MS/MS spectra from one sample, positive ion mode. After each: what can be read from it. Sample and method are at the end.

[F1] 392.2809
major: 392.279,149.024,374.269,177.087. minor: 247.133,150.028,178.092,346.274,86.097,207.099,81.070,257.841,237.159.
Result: Ion formula probably C23H38NO4+. Elutes at 3.9 min.
Peak formulas, by exact mass: 81.070 = C6H9+ | 86.097 = C5H12N+ | 149.024 = C8H5O3+ | 247.133 = C15H19O3+ | 346.274 = C22H36NO2+ | 374.269 = C23H36NO3+ | 392.279 = C23H38NO4+ precursor

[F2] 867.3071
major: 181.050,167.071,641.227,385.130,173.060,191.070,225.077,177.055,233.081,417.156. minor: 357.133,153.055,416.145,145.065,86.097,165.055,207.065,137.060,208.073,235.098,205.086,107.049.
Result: Ion C44H51O18+, likely [M+H]+ of C44H50O18; structure open. Elutes at 3.9 min.
Peak formulas, by exact mass: 137.060 = C8H9O2+ | 145.065 = C10H9O+ | 153.055 = C8H9O3+ | 165.055 = C9H9O3+ | 167.071 = C9H11O3+ | 173.060 = C11H9O2+ | 177.055 = C10H9O3+ | 181.050 = C9H9O4+ | 191.070 = C11H11O3+ | 207.065 = C11H11O4+ | 225.077 = C11H13O5+ | 233.081 = C13H13O4+ | 357.133 = C20H21O6+ | 385.130 = C21H21O7+ | 417.156 = C22H25O8+ | 641.227 = C26H41O18+
Possible structures for C44H50O18 [M+H]+ (probability): COc1cc(C(=O)C(CO)Oc2c(OC)cc(C3OCC4C(c5cc(OC)c(OC(CO)C(=O)c6cc(OC)c(O)c(OC)c6)c(OC)c5)OCC34)cc2OC)cc(OC)c1O (in silico), p=0.13 | other, p=0.87

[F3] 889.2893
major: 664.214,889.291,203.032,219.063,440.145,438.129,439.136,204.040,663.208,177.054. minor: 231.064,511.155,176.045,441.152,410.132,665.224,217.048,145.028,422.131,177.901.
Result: Ion C44H50NaO18+, likely [M+Na]+ of C44H50O18; structure open. Likely class: Furanoid lignans. Elutes at 3.9 min.
Peak formulas, by exact mass: 145.028 = C9H5O2+ | 177.054 = C10H9O3+ | 203.032 = C9H8NaO4+ | 204.040 = C9H9NaO4+• | 217.048 = C10H10NaO4+ | 219.063 = C10H12NaO4+ | 231.064 = C11H12NaO4+ | 438.129 = C22H23NaO8+• | 439.136 = C22H24NaO8+ | 889.291 = C44H50NaO18+ precursor
Possible structures for C44H50O18 [M+Na]+ (probability): COc1cc(C(=O)C(CO)Oc2c(OC)cc(C3OCC4C(c5cc(OC)c(OC(CO)C(=O)c6cc(OC)c(O)c(OC)c6)c(OC)c5)OCC34)cc2OC)cc(OC)c1O (in silico), p=0.20 | other, p=0.80

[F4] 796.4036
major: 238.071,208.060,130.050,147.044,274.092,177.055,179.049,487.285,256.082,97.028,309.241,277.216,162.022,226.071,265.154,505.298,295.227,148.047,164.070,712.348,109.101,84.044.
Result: Low-mass fragments fit 130.050 C5H8NO3+, 109.101 C8H13+, 84.044 C4H6NO+. Elutes at 3.9 min.

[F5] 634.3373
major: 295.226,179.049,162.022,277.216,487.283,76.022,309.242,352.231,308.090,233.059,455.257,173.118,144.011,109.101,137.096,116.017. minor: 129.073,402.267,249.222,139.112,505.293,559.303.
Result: Ion formula probably C29H52N3O10S+. Elutes at 4.0 min.
Peak formulas, by exact mass: 76.022 = C2H6NS+ | 109.101 = C8H13+ | 116.017 = C4H6NOS+ | 129.073 = C7H13S+ | 137.096 = C9H13O+ | 139.112 = C9H15O+ | 144.011 = C5H6NO2S+ | 162.022 = C5H8NO3S+ | 173.118 = C9H17O3+ | 249.222 = C17H29O+ | 277.216 = C18H29O2+ | 295.226 = C18H31O3+ | 308.090 = C10H18N3O6S+ | 309.242 = C19H33O3+ | 352.231 = C20H34NO2S+ | 402.267 = C21H40NO4S+ | 455.257 = C23H39N2O5S+ | 487.283 = C24H43N2O6S+ | 505.293 = C24H45N2O7S+ | 559.303 = C27H47N2O8S+
Possible structures for C29H51N3O10S [M+H]+ (probability): CCCCCC(O)C(CC(=O)CCCCCCCCC(=O)OC)SCC(NC(=O)CCC(N)C(=O)O)C(=O)NCC(=O)O (in silico), p=0.08 | CCCCCCC(=O)CC(SCC(NC(=O)CCC(N)C(=O)O)C(=O)NCC(=O)O)C(O)CCCCCCCC(=O)OC (in silico), p=0.04 | other, p=0.88

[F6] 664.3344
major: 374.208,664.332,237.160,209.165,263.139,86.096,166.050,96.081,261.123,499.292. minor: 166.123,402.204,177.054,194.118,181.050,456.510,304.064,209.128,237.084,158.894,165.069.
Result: Low-mass fragments fit 166.123 C10H16NO+, 96.081 C6H10N+, 86.096 C5H12N+. Elutes at 4.0 min.

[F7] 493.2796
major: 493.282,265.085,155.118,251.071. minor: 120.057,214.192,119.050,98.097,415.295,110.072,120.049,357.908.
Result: Tentatively O=C1C2c3cc(ccc3OC2c2ccc(O)cc2)C2CC(O)=NCCCN1CCCCNCCCN2 or a related isomer (C28H36N4O4, [M+H]+). Elutes at 4.0 min.
Peak formulas, by exact mass: 98.097 = C6H12N+ | 110.072 = C5H8N3+ | 119.050 = C8H7O+ | 120.057 = C8H8O+• | 155.118 = C8H15N2O+ | 214.192 = C11H24N3O+ | 251.071 = C16H11O3+ | 265.085 = C17H13O3+ | 493.282 = C28H37N4O4+ precursor
Possible structures for C28H36N4O4 [M+H]+ (probability): O=C1C2c3cc(ccc3OC2c2ccc(O)cc2)C2CC(O)=NCCCN1CCCCNCCCN2, p=0.35 | O=C1CC2NCCCNCCCCN(CCCN1)C(=O)C=Cc1ccc(O)c(c1)Oc1ccc2cc1, p=0.12 | O=C1CC2NCCCNCCCCN(CCCN1)C(=O)C1c3c(cccc32)OC1c1ccc(O)cc1, p=0.11 | O=C1CC2NCCCCNCCCN(CCCN1)C(=O)C1c3cc2ccc3OC1c1ccc(O)cc1, p=0.06 | other, p=0.36

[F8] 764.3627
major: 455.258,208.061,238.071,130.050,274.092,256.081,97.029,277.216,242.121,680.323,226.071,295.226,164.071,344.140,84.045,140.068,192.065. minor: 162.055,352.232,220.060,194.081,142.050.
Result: Low-mass fragments fit 142.050 C6H8NO3+, 130.050 C5H8NO3+, 97.029 C5H5O2+, 84.045 C4H6NO+. Elutes at 4.0 min.

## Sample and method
Sample origin: Zea mays
Acquired on: Q-Exactive
Preparation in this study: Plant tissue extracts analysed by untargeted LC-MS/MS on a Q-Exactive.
Sample: time: time point T1; treatment: uninoculated control; material: seed
Title: Corn Time Laps II
Tags: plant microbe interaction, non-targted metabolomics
